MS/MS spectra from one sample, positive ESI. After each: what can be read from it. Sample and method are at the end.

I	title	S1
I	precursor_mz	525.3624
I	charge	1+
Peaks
peak 81.0704 55 [C6H9+]
peak 93.0703 18 [C7H9+]
peak 95.0859 61 [C7H11+]
peak 107.0861 29 [C8H11+]
peak 109.1016 39 [C8H13+]
peak 111.1172 14 [C8H15+]
peak 121.1013 26 [C9H13+]
peak 123.1169 57 [C9H15+]
peak 135.1166 26 [C10H15+]
peak 137.1323 28 [C10H17+]
peak 147.1170 14 [C11H15+]
peak 149.1326 32 [C11H17+]
peak 153.1270 14 [C10H17O+]
peak 155.1432 14 [C10H19O+]
peak 163.1479 14 [C12H19+]
peak 165.1274 15 [C11H17O+]
peak 181.0495 100 [C9H9O4+]
peak 182.0531 45
peak 243.0484 14
peak 245.0627 22
peak 273.2569 14
peak 279.2679 14 [C19H35O+]
peak 287.0367 47
peak 289.0527 57
peak 291.2678 38
peak 309.2779 24
peak 481.2419 32
peak 507.2187 24
Call: Ion formula probably C26H53O10+. This ion alone may not settle the call. It comes off at 3.6 min.

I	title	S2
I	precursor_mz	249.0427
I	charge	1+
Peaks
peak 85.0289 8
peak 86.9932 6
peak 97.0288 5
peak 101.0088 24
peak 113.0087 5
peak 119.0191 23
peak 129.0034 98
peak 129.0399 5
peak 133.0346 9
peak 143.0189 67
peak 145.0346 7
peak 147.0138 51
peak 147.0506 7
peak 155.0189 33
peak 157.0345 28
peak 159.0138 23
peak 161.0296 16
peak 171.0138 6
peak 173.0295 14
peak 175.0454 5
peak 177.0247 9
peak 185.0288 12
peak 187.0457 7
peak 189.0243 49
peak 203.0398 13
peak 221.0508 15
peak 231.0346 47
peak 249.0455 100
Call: By mass alone: 97.0288 C5H5O2+, 85.0289 C4H5O2+. Formula: undetermined. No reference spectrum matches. It comes off at 0.6 min.

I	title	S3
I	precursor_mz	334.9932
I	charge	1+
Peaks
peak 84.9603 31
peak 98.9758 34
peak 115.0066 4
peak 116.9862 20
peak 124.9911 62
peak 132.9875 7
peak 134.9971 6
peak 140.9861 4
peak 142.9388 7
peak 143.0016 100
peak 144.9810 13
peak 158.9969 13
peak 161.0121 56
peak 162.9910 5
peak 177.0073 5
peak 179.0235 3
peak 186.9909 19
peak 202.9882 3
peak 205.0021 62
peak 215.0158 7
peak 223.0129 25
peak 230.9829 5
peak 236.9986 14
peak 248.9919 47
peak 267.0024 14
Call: Likely calcium adduct ion: CaC9H11O11+. It comes off at 0.9 min.

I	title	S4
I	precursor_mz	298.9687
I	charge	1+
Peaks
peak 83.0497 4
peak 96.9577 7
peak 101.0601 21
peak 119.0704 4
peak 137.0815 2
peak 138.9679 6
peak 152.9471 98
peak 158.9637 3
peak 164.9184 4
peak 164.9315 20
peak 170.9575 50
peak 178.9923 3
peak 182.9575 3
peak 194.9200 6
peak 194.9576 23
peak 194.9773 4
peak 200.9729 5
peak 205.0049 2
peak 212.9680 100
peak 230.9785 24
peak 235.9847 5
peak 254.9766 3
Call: Reads as inorganic or metal-containing ion. It comes off at 0.7 min.

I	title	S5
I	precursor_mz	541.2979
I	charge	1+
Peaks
peak 79.0877 1
peak 80.9512 1
peak 81.0705 2 [C6H9+]
peak 85.0289 2 [C4H5O2+]
peak 97.0644 1 [C6H9O+]
peak 121.1018 1 [C9H13+]
peak 123.1170 2 [C9H15+]
peak 137.0594 2 [C8H9O2+]
peak 163.0737 2 [C8H12NaO2+]
peak 173.0578 3 [C9H10NaO2+]
peak 203.0516 2
peak 217.0468 10
peak 259.0583 2
peak 271.8172 1
peak 305.0489 2 [C9H14NaO10+]
peak 361.0891 7
peak 361.2358 7 [C20H34NaO4+]
peak 363.2505 4 [C20H36NaO4+]
peak 455.2230 3
peak 523.2859 2
peak 541.2968 100 [precursor]
Call: Ion formula probably C26H46NaO10+. It comes off at 3.6 min.

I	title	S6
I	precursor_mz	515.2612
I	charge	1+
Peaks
peak 79.0548 6 [C6H7+]
peak 81.0704 15 [C6H9+]
peak 91.0548 6 [C7H7+]
peak 93.0705 10 [C7H9+]
peak 95.0859 15 [C7H11+]
peak 105.0708 3 [C8H9+]
peak 107.0859 10 [C8H11+]
peak 109.1016 11 [C8H13+]
peak 117.0704 3 [C9H9+]
peak 119.0855 5 [C9H11+]
peak 121.1018 10 [C9H13+]
peak 123.1171 4 [C9H15+]
peak 131.0856 6 [C10H11+]
peak 133.1016 7 [C10H13+]
peak 135.1171 7 [C10H15+]
peak 145.1013 3 [C11H13+]
peak 147.1166 4 [C11H15+]
peak 149.1328 8 [C11H17+]
peak 159.1169 7 [C12H15+]
peak 161.1327 5 [C12H17+]
peak 163.1484 4 [C12H19+]
peak 173.1328 7 [C13H17+]
peak 187.1480 4 [C14H19+]
peak 192.0127 2
peak 243.2116 7 [C18H27+]
peak 261.2206 20
peak 335.2574 4
peak 515.2626 100 [precursor]
Call: Ion formula probably C27H40NaO8+. It comes off at 5.6 min.

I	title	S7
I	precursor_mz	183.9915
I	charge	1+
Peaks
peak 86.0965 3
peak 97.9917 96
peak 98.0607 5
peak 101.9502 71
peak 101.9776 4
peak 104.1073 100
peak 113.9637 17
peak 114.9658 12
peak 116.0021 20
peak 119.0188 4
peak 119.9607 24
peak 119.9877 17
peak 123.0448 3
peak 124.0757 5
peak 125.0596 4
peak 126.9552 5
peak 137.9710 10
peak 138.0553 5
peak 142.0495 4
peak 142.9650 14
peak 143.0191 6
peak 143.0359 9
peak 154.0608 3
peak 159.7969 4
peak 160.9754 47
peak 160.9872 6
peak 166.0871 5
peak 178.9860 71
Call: Reads as inorganic or metal-containing ion. It comes off at 0.7 min.

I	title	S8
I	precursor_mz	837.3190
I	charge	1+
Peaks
peak 122.0600 2
peak 136.0757 2
peak 138.0913 3
peak 166.0863 6 [C9H12NO2+]
peak 172.0392 13 [C10H6NO2+]
peak 190.0505 3
peak 204.0654 100 [C11H10NO3+]
peak 242.1033 2
peak 255.1126 5 [C15H15N2O2+]
peak 285.1222 2
peak 294.2365 2
peak 297.1234 2
peak 325.1171 12 [C15H19NO7+•]
peak 357.1446 11 [C19H21N2O5+]
peak 358.7317 2
peak 405.0963 2
peak 449.9697 2
peak 487.1717 2
peak 653.0994 2
Call: Ion formula probably C41H49N4O15+. It comes off at 4.0 min.

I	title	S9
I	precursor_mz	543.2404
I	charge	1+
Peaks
peak 78.9338 4
peak 85.0293 6 [C4H5O2+]
peak 115.0578 3
peak 119.0855 4 [C9H11+]
peak 163.0754 21 [C10H11O2+]
peak 173.0119 6
peak 195.0650 5 [C10H11O4+]
peak 201.1645 5 [C15H21+]
peak 203.0516 4
peak 213.1278 6 [C15H17O+]
peak 231.1381 6 [C15H19O2+]
peak 245.0638 10 [C8H14NaO7+]
peak 277.1772 31 [C15H26NaO3+]
peak 289.0526 78 [C9H14NaO9+]
peak 394.4603 4
peak 481.2436 11
peak 482.6642 4
peak 499.2515 46 [C23H40NaO10+]
peak 525.2293 12
peak 543.2409 100 [precursor]
Call: Ion C24H40NaO12+, likely [M+Na]+ of C24H40O12; structure open. This scan alone may not settle the call. It comes off at 3.4 min.

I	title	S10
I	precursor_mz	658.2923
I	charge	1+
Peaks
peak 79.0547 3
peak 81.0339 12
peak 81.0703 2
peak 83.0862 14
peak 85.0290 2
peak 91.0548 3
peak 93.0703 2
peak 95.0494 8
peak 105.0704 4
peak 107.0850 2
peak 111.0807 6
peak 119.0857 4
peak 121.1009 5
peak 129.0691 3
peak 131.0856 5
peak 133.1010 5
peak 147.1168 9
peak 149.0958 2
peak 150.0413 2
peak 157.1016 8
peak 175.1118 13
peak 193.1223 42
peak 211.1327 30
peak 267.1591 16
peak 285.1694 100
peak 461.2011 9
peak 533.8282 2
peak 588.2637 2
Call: Ranked ion formulas (unconfirmed): C27H48NO17+ (score 0.53, explains 97%). Under C27H48NO17+: main product ions: 461.2011 C21H33O11+, 285.1694 C15H25O5+, 267.1591 C15H23O4+, 211.1327 C12H19O3+, 193.1223 C12H17O2+, 175.1118 C12H15O+, 157.1016 C12H13+, 147.1168 C11H15+, 133.1010 C10H13+, 131.0856 C10H11+, 121.1009 C9H13+, 111.0807 C7H11O+, 95.0494 C6H7O+, 83.0862 C6H11+, 81.0339 C5H5O+. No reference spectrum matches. It comes off at 3.2 min.

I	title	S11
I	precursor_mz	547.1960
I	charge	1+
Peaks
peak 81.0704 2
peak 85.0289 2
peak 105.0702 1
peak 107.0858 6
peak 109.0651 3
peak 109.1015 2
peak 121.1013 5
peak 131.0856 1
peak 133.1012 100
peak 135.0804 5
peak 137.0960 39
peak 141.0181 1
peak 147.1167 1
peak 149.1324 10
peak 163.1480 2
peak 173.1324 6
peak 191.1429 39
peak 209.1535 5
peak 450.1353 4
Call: Ranked ion formulas (unconfirmed): C31H31O9+ (score 0.85, explains 96%). The first would be C31H30O9 as [M+H]+. Under C31H31O9+: peaks explained: 209.1535 C13H21O2+, 191.1429 C13H19O+, 173.1324 C13H17+, 149.1324 C11H17+, 137.0960 C9H13O+, 135.0804 C9H11O+, 133.1012 C10H13+, 121.1013 C9H13+, 107.0858 C8H11+. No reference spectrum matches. It comes off at 3.5 min.

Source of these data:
Source: Stachytarpheta cayennensis
MS platform: Q Exactive
Preparation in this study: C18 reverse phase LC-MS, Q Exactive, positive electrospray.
Extract: methanol-water (4:1)
Method: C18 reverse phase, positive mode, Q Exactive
Material: plant
Latitude and longitude as deposited: 21.63 N, 158.05 W
Data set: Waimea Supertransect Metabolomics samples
